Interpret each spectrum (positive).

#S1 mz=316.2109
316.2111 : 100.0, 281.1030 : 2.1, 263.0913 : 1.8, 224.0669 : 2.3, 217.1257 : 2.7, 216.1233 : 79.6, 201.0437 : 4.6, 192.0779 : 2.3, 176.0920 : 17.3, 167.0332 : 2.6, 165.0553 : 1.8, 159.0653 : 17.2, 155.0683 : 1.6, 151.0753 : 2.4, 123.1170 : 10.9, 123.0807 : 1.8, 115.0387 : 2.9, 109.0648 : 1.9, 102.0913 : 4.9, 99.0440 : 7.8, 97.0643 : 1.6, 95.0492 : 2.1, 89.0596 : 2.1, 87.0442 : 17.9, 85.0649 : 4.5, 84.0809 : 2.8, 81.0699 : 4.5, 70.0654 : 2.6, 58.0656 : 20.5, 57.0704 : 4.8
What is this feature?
Tentatively COC(=O)CCC(=O)OCCN1C(C)(C)CC(O)CC1(C)C (C16H29NO5, [M+H]+). (p = 0.61). It comes off at 1.6 min.
Candidates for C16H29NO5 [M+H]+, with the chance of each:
COC(=O)CCC(=O)OCCN1C(C)(C)CC(O)CC1(C)C: 0.61
C=C(CC(=O)OC)OOCCN1C(C)(C)CC(O)CC1(C)C: 0.06
COC(=O)CCC(=O)OCCN1C(C)(C)CCC(O)C1(C)C: 0.03
other: 0.30
Peak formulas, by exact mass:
57.0704 C4H9+
58.0656 C3H8N+
81.0699 C6H9+
85.0649 C5H9O+
87.0442 C4H7O2+
99.0440 C5H7O2+
102.0913 C5H12NO+
123.1170 C9H15+
159.0653 C7H11O4+
176.0920 C7H14NO4+
216.1233 C10H18NO4+
316.2111 C16H30NO5+ (precursor)

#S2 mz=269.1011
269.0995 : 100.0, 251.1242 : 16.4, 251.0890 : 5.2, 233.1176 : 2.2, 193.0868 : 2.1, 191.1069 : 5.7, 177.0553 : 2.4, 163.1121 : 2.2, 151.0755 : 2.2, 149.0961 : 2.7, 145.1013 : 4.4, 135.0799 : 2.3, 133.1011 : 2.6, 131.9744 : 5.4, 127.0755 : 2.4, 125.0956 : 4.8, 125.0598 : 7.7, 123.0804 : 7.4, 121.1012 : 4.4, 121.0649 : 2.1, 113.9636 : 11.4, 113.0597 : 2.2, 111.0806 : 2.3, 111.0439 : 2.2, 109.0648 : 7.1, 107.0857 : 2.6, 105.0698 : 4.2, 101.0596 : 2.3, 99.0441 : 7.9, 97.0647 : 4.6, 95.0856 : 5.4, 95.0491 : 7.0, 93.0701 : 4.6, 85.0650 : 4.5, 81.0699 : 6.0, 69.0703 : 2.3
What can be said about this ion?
Best ion formula, uncertain: C11H18NaO6+. This ion alone may not settle the call. (p = 0.85). It comes off at 1.6 min.
Peak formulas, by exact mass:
69.0703 C5H9+
81.0699 C6H9+
85.0650 C5H9O+
93.0701 C7H9+
95.0491 C6H7O+
95.0856 C7H11+
97.0647 C6H9O+
99.0441 C5H7O2+
101.0596 C5H9O2+
105.0698 C8H9+
107.0857 C8H11+
109.0648 C7H9O+
111.0439 C6H7O2+
111.0806 C7H11O+
113.0597 C6H9O2+
121.0649 C8H9O+
125.0598 C7H9O2+
127.0755 C7H11O2+
149.0961 C10H13O+
151.0755 C9H11O2+
177.0553 C10H9O3+
193.0868 C11H13O3+
251.0890 C11H16NaO5+
269.0995 C11H18NaO6+ (precursor)

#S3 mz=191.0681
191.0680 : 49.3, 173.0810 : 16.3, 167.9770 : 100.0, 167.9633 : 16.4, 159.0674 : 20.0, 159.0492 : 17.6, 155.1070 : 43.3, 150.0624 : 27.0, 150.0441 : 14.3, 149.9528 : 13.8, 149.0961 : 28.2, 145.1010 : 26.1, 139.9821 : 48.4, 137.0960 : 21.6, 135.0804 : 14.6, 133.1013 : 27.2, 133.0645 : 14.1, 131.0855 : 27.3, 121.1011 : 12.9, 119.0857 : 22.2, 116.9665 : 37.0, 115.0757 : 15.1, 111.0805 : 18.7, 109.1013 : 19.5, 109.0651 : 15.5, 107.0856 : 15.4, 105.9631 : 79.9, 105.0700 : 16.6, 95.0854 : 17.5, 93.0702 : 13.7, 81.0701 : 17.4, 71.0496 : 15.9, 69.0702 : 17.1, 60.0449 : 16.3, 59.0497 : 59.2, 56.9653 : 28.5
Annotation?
Best ion formula, uncertain: C9H12NaO3+. A better scan would help confirm this. Much of the strong signal is not assigned to this ion. It comes off at 1.5 min.

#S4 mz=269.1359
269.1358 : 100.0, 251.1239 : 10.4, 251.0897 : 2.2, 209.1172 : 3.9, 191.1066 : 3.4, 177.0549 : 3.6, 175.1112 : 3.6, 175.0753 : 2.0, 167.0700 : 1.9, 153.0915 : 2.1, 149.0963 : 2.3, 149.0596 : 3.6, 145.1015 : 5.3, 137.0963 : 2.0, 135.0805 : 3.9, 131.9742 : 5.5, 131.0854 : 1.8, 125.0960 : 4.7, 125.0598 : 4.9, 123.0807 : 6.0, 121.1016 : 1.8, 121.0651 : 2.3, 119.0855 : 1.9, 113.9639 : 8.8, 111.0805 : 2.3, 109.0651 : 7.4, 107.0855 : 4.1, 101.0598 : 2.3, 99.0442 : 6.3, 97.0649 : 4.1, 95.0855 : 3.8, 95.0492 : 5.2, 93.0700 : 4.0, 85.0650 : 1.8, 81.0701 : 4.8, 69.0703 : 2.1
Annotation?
Ion formula C12H22NaO5+; adduct and structure open. This ion alone may not settle the call. (p = 0.98). It comes off at 1.5 min.
Peak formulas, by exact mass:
69.0703 C5H9+
81.0701 C6H9+
85.0650 C5H9O+
93.0700 C7H9+
95.0492 C6H7O+
95.0855 C7H11+
97.0649 C6H9O+
99.0442 C5H7O2+
101.0598 C5H9O2+
107.0855 C8H11+
109.0651 C7H9O+
111.0805 C7H11O+
119.0855 C9H11+
121.0651 C8H9O+
125.0598 C7H9O2+
131.0854 C10H11+
137.0963 C9H13O+
145.1015 C11H13+
149.0596 C9H9O2+
149.0963 C10H13O+
153.0915 C9H13O2+
167.0700 C9H11O3+
175.1112 C12H15O+
191.1066 C12H15O2+
209.1172 C12H17O3+
269.1358 C12H22NaO5+ (precursor)

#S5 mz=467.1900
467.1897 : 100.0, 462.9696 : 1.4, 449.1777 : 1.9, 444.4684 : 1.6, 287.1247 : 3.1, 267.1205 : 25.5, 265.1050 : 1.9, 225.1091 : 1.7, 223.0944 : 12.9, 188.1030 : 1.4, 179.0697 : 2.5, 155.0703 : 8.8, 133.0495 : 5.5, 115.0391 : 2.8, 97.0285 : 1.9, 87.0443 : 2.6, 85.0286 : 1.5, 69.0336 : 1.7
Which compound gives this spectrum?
Best ion formula, uncertain: C21H32NaO10+. (p = 0.73). It comes off at 1.6 min.
Peak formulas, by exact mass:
69.0336 C4H5O+
85.0286 C4H5O2+
87.0443 C4H7O2+
97.0285 C5H5O2+
115.0391 C5H7O3+
133.0495 C5H9O4+
155.0703 C8H11O3+
179.0697 C10H11O3+
223.0944 C10H16NaO4+
225.1091 C10H18NaO4+
265.1050 C12H18NaO5+
267.1205 C12H20NaO5+
287.1247 C15H20NaO4+
449.1777 C21H30NaO9+
467.1897 C21H32NaO10+ (precursor)

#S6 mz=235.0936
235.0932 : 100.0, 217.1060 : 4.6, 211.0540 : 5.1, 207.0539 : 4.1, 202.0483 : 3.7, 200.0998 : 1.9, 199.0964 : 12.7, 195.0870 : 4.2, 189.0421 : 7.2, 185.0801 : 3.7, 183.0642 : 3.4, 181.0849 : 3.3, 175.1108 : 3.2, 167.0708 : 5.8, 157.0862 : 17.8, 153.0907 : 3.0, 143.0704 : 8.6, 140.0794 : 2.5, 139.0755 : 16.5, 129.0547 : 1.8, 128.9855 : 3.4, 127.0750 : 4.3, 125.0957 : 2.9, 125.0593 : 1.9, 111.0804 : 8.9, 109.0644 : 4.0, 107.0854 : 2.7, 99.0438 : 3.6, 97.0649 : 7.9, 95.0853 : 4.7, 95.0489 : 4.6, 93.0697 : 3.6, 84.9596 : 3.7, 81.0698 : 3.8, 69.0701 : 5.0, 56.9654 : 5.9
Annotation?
Best ion formula, uncertain: C11H16NaO4+. (p = 0.59). It comes off at 1.6 min.
Peak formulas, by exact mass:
69.0701 C5H9+
81.0698 C6H9+
93.0697 C7H9+
95.0489 C6H7O+
95.0853 C7H11+
97.0649 C6H9O+
99.0438 C5H7O2+
107.0854 C8H11+
109.0644 C7H9O+
111.0804 C7H11O+
125.0593 C7H9O2+
127.0750 C7H11O2+
129.0547 C6H9O3+
139.0755 C8H11O2+
143.0704 C7H11O3+
153.0907 C9H13O2+
157.0862 C8H13O3+
167.0708 C9H11O3+
185.0801 C9H13O4+
199.0964 C10H15O4+
235.0932 C11H16NaO4+ (precursor)

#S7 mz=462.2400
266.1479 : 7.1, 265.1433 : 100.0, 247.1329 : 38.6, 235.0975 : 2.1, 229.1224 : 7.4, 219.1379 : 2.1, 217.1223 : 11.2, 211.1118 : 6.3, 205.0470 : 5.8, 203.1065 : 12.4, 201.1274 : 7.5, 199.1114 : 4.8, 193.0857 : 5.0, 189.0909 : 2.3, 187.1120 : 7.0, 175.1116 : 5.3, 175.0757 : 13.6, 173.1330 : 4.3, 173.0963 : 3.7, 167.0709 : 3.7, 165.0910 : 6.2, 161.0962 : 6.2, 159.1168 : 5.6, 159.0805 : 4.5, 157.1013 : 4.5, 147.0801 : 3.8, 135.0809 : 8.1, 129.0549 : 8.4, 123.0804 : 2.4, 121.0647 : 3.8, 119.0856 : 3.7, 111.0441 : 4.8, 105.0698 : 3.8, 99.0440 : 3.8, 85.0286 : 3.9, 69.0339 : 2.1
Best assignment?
Fragments with one fitting formula: 159.1168 C12H15+, 129.0549 C6H9O3+. No confident formula. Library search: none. It comes off at 1.5 min.

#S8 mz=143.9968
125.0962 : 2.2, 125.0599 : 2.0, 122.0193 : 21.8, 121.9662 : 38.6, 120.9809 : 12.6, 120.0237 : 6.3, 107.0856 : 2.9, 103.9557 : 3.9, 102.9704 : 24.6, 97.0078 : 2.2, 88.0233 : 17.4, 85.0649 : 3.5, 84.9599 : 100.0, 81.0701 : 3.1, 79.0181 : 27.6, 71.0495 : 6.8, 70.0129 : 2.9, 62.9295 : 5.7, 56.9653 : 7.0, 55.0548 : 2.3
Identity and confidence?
Likely inorganic or metal-containing ion. (p = 0.80). It comes off at 1.5 min.

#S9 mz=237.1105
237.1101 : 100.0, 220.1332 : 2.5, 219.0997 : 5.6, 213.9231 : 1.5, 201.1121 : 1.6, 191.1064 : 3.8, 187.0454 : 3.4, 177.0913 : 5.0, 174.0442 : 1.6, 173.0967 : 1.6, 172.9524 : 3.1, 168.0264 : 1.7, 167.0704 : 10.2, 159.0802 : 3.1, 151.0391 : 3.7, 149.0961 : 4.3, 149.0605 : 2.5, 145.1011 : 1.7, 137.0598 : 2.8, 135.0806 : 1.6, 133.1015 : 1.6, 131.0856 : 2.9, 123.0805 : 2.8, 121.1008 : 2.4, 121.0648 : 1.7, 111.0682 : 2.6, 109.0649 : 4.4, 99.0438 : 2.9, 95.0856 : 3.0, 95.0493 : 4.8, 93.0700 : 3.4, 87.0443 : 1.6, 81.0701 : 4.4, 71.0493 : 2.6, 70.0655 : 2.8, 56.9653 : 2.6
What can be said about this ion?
Precursor loses H2O to 219.0997. Fragments with one fitting formula: 145.1011 C11H13+, 131.0856 C10H11+, 95.0856 C7H11+, 93.0700 C7H9+, 87.0443 C4H7O2+, 81.0701 C6H9+, 71.0493 C4H7O+, 70.0655 C4H8N+. Often a marker: 70.0655 (proline immonium); isomers are possible. No confident formula. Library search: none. It comes off at 1.6 min.

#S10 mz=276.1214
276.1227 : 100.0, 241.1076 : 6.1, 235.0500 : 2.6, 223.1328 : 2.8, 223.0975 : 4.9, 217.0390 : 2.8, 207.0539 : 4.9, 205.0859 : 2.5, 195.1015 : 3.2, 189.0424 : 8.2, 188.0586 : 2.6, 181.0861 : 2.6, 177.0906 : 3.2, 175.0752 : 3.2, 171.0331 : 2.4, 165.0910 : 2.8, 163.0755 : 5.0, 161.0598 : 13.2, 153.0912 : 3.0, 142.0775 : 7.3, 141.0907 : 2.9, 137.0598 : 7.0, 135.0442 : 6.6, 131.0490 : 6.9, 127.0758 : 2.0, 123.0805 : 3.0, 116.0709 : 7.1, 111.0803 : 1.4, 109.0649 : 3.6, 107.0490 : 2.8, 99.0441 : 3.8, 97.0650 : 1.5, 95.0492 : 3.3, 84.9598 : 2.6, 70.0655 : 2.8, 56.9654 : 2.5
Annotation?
Reads as calcium adduct ion (CaC7H23N3O4Na+). (p = 0.52). It comes off at 1.6 min.

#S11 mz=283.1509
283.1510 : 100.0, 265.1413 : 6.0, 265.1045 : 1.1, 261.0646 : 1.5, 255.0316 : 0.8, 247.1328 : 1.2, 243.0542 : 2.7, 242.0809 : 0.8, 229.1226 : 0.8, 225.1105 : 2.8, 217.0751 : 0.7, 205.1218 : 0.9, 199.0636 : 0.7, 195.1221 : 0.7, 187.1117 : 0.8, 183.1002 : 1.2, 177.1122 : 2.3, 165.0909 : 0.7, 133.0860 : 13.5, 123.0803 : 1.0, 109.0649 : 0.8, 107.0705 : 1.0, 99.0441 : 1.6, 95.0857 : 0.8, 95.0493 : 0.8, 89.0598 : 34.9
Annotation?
Best ion formula, uncertain: C13H24NaO5+. A better scan would help confirm this. (p = 0.82). It comes off at 1.5 min.
Peak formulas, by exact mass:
89.0598 C4H9O2+
99.0441 C5H7O2+
177.1122 C8H17O4+
225.1105 C10H18NaO4+
265.1413 C13H22NaO4+
283.1510 C13H24NaO5+ (precursor)

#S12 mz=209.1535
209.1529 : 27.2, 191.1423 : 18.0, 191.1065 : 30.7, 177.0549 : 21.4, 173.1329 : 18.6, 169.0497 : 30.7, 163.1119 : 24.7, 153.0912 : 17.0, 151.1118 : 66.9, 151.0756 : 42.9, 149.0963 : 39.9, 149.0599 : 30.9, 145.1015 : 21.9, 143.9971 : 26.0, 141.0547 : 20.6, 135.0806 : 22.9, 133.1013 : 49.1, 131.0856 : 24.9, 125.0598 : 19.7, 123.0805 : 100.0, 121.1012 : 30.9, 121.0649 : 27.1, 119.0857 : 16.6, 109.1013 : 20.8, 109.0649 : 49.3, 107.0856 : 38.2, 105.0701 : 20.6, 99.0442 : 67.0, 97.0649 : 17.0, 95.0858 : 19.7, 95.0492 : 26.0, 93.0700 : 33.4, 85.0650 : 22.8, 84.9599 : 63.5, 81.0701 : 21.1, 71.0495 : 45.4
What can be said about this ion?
Likely formula C13H20O2 ([M+H]+, ion C13H21O2+). (p = 0.84). It comes off at 1.6 min.
Peak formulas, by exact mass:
71.0495 C4H7O+
81.0701 C6H9+
85.0650 C5H9O+
93.0700 C7H9+
95.0492 C6H7O+
95.0858 C7H11+
97.0649 C6H9O+
99.0442 C5H7O2+
105.0701 C8H9+
107.0856 C8H11+
109.0649 C7H9O+
109.1013 C8H13+
119.0857 C9H11+
121.0649 C8H9O+
125.0598 C7H9O2+
131.0856 C10H11+
145.1015 C11H13+
149.0963 C10H13O+
151.0756 C9H11O2+
151.1118 C10H15O+
153.0912 C9H13O2+
163.1119 C11H15O+
173.1329 C13H17+
191.1423 C13H19O+
209.1529 C13H21O2+ (precursor)

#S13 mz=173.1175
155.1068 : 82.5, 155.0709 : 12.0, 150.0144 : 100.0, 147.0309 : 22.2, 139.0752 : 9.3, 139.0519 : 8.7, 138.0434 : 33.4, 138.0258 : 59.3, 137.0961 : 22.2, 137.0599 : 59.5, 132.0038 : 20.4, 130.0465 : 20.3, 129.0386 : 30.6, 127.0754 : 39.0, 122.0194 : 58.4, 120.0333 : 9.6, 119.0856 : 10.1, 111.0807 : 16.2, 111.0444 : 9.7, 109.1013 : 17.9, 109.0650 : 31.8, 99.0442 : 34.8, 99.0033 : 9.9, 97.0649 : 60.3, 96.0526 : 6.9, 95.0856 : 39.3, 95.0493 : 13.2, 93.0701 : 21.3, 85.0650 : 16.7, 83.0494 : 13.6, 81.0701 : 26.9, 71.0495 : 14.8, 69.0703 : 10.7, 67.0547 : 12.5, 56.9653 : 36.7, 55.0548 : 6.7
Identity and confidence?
Likely formula C9H16O3 ([M+H]+, ion C9H17O3+). (p = 0.85). It comes off at 1.5 min.
Peak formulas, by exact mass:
55.0548 C4H7+
67.0547 C5H7+
69.0703 C5H9+
71.0495 C4H7O+
81.0701 C6H9+
83.0494 C5H7O+
85.0650 C5H9O+
93.0701 C7H9+
95.0493 C6H7O+
95.0856 C7H11+
97.0649 C6H9O+
99.0442 C5H7O2+
109.0650 C7H9O+
109.1013 C8H13+
111.0444 C6H7O2+
111.0807 C7H11O+
119.0856 C9H11+
127.0754 C7H11O2+
137.0961 C9H13O+
139.0752 C8H11O2+
155.1068 C9H15O2+

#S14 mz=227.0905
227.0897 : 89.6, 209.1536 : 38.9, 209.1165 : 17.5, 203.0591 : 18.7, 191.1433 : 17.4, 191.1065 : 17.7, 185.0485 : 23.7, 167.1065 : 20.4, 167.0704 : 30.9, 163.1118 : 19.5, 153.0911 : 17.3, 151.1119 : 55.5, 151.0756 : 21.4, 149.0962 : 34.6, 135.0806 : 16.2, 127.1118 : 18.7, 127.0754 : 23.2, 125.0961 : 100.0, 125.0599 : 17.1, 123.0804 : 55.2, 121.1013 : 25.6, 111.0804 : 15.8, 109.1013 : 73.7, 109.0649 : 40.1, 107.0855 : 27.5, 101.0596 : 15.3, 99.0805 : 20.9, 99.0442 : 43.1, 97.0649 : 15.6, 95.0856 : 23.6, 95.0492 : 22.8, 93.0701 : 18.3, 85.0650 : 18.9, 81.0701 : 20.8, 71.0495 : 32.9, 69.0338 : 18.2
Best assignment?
Precursor loses C2H4O2 to 167.0704, C2H2O3 to 153.0911, C5H8O4 to 95.0492. Ranked ion formulas (unconfirmed): C11H15O5+ (91% of fragment height). The first would be C11H14O5 as [M+H]+. If C11H15O5+: main product ions: 167.0704 C9H11O3+, 153.0911 C9H13O2+, 151.0756 C9H11O2+, 149.0962 C10H13O+, 127.1118 C8H15O+, 127.0754 C7H11O2+, 125.0599 C7H9O2+, 111.0804 C7H11O+, 109.1013 C8H13+, 109.0649 C7H9O+, 107.0855 C8H11+, 101.0596 C5H9O2+, 99.0805 C6H11O+, 99.0442 C5H7O2+, 97.0649 C6H9O+, 95.0856 C7H11+, 95.0492 C6H7O+, 93.0701 C7H9+, 85.0650 C5H9O+, 81.0701 C6H9+, 71.0495 C4H7O+, 69.0338 C4H5O+. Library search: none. It comes off at 1.5 min.

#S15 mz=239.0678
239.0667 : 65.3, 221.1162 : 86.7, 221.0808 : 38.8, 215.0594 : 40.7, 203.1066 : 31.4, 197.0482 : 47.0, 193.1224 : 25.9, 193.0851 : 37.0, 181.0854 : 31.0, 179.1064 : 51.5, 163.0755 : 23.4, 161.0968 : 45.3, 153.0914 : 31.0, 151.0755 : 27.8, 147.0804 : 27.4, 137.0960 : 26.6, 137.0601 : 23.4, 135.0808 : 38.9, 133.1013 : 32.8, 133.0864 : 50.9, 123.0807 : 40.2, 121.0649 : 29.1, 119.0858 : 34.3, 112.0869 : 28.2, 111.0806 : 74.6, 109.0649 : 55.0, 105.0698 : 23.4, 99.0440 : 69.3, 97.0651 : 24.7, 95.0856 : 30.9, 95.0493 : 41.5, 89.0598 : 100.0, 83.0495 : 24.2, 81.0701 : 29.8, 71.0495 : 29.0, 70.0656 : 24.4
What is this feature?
Fragments with one fitting formula: 119.0858 C9H11+, 112.0869 C5H10N3+, 105.0698 C8H9+, 97.0651 C6H9O+, 95.0856 C7H11+, 89.0598 C4H9O2+, 83.0495 C5H7O+, 81.0701 C6H9+, 71.0495 C4H7O+, 70.0656 C4H8N+. Often a marker: 89.0598 (polyethylene glycol unit), 70.0656 (proline immonium); isomers are possible. No confident formula. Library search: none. It comes off at 1.5 min.

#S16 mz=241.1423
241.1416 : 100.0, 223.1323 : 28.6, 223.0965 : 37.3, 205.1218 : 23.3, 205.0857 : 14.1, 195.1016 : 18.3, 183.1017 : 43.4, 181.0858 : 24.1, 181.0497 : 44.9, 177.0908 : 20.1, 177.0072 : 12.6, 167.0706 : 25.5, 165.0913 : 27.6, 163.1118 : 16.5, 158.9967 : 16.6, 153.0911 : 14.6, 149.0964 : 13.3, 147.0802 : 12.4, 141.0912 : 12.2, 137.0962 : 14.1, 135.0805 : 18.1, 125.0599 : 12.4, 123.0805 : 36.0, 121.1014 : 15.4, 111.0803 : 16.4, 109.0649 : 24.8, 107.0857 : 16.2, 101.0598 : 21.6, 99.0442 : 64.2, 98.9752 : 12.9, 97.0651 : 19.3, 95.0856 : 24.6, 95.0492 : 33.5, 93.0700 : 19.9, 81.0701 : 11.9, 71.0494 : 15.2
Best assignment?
Precursor loses H2O to 223.1323, 2 H2O to 205.1218, C2H6O to 195.1016, C6H10O4 to 95.0856. Fragments with one fitting formula: 149.0964 C10H13O+, 125.0599 C7H9O2+, 107.0857 C8H11+, 97.0651 C6H9O+, 95.0856 C7H11+, 93.0700 C7H9+, 81.0701 C6H9+, 71.0494 C4H7O+. No confident formula. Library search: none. It comes off at 1.6 min.

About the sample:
Source: Homo sapiens
Instrument: Q Exactive
Study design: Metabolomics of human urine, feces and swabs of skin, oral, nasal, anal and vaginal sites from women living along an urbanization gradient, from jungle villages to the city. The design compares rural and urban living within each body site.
Clinical group: healthy
Method: C18 positive ESI, Q Exactive
Extract: ethanol-water (9:1)
Material: oral cavity
Dataset: Amerindians UrbanizationGradient
